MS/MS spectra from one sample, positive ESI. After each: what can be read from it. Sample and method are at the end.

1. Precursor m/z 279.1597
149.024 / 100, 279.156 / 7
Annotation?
Tentatively Dibutyl phthalate, CCCCOC(=O)c1ccccc1C(=O)OCCCC or a related isomer (C16H22O4, [M+H]+). Estimated probability 0.52. tR 1282 s.
Candidates for C16H22O4 [M+H]+, with the chance of each: Dibutyl phthalate, CCCCOC(=O)c1ccccc1C(=O)OCCCC 0.36 | Octyl hydrogen phthalate, CCCCCCCCOC(=O)c1ccccc1C(=O)O 0.08 | Diisobutyl phthalate, CC(C)COC(=O)c1ccccc1C(=O)OCC(C)C 0.07 | not listed 0.49
Peak formulas, by exact mass: 149.024: C8H5O3+

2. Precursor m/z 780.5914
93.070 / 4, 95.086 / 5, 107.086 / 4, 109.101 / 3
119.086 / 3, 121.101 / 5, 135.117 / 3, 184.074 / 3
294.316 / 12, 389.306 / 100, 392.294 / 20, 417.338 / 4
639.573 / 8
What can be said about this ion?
A weak lead: PE O-40:5, C45H82NO7P, [M+H]+. Estimated probability 0.56. tR 1342 s.
Peak formulas, by exact mass: 639.573: C43H75O3+ | 392.294: C20H43NO4P+ | 389.306: C25H41O3+ | 294.316: C20H40N+ | 121.101: C9H13+ | 107.086: C8H11+ | 95.086: C7H11+ | 93.070: C7H9+

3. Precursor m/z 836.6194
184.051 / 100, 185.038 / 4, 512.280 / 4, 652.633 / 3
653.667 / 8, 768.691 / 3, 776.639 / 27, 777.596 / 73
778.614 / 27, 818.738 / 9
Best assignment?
Best ion formula, uncertain: C48H87NO8P+. This scan alone may not settle the call. tR 1280 s.

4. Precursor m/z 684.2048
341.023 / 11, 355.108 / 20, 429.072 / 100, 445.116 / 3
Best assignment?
Reads as siloxane background ion. This scan alone may not settle the call. Estimated probability 0.93. tR 1293 s.

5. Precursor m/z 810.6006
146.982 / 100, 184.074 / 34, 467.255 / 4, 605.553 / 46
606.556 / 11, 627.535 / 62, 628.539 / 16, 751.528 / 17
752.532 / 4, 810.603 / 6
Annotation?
Composition C44H86NNaO8P+; not identified further. This scan alone may not settle the call. Estimated probability 0.90. tR 1306 s.
Peak formulas, by exact mass: 810.603: C44H86NNaO8P+ precursor | 751.528: C41H77NaO8P+ loss of C3H9N | 605.553: C39H73O4+ | 467.255: C23H41NaO6P+ | 146.982: C2H5NaO4P+

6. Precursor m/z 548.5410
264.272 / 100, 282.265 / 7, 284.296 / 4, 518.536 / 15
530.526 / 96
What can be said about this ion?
Composition C36H70NO2+; not identified further. tR 1333 s.

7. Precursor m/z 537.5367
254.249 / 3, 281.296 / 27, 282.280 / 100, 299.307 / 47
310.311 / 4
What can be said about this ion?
Tentatively N-[2-(hexadecanoylamino)ethyl]hexadecanamide, CCCCCCCCCCCCCCCC(=O)NCCNC(=O)CCCCCCCCCCCCCCC or a related isomer (C34H68N2O2, [M+H]+). Estimated probability 0.57. tR 1274 s.
Candidates for C34H68N2O2 [M+H]+, with the chance of each: N-[2-(hexadecanoylamino)ethyl]hexadecanamide, CCCCCCCCCCCCCCCC(=O)NCCNC(=O)CCCCCCCCCCCCCCC 0.57 | CCCCCCCCCCCCCCCCCC(=O)NCCNC(=O)CCCCCCCCCCCCC (in silico) 0.04 | not listed 0.39
Peak formulas, by exact mass: 299.307: C18H39N2O+ | 282.280: C18H36NO+ | 281.296: C18H37N2+

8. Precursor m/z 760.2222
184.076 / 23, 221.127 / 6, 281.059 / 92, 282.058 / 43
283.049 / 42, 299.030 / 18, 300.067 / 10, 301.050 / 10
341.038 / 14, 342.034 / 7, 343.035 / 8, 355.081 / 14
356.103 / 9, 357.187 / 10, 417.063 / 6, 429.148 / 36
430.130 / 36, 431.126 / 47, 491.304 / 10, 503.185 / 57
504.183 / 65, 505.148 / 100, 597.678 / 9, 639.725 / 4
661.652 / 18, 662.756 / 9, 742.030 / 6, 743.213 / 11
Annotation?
Reads as siloxane background ion. This scan alone may not settle the call. Estimated probability 0.93. tR 1357 s.

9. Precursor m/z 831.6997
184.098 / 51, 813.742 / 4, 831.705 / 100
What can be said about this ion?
Likely formula C47H95N2O7P ([M+H]+, ion C47H96N2O7P+). This scan alone may not settle the call. Estimated probability 0.79. tR 1343 s.
Peak formulas, by exact mass: 831.705: C47H96N2O7P+ precursor | 184.098: C9H14NO3+

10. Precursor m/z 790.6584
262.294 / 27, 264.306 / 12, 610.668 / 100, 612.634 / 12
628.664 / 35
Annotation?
Composition C48H88NO7+; not identified further. This scan alone may not settle the call. Some main peaks are unassigned, so the spectrum may be mixed. tR 1345 s.

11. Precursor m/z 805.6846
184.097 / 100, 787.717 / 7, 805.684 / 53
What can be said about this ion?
Best ion formula, uncertain: C45H94N2O7P+. This scan alone may not settle the call. Estimated probability 0.73. tR 1346 s.
Peak formulas, by exact mass: 805.684: C45H94N2O7P+ precursor | 184.097: C9H14NO3+

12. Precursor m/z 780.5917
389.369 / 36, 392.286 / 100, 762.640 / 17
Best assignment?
Best ion formula, uncertain: C45H83NO7P+. Estimated probability 0.64. tR 1353 s.

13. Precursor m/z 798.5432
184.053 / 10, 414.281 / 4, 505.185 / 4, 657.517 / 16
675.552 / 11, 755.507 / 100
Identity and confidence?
Best ion formula, uncertain: C45H78NNaO7P+. Another ion of the same compound would help confirm this. Some main peaks are unassigned, so the spectrum may be mixed. tR 1279 s.

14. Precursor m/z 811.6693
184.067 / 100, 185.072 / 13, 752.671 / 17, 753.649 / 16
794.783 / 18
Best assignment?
Best ion formula, uncertain: C47H92N2O6P+. This scan alone may not settle the call. Some main peaks are unassigned, so the spectrum may be mixed. tR 1318 s.

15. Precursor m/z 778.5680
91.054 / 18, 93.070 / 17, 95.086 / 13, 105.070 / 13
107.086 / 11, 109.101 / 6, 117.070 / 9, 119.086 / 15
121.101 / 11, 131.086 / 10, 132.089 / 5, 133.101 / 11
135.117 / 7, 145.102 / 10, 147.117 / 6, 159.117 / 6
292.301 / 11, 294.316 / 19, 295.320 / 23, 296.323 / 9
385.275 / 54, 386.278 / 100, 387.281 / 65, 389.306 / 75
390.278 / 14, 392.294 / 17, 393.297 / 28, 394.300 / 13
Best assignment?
Low-mass fragments fit 159.117 C12H15+, 147.117 C11H15+, 145.102 C11H13+, 135.117 C10H15+, 133.101 C10H13+, 131.086 C10H11+, 121.101 C9H13+, 119.086 C9H11+, 117.070 C9H9+, 109.101 C8H13+, 107.086 C8H11+, 105.070 C8H9+, 95.086 C7H11+, 93.070 C7H9+, 91.054 C7H7+. tR 1277 s.

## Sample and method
Acquired on: LTQ Velos ETD
Run type: pooled QC
Method: lipidomics LC-MS/MS positive mode
Title: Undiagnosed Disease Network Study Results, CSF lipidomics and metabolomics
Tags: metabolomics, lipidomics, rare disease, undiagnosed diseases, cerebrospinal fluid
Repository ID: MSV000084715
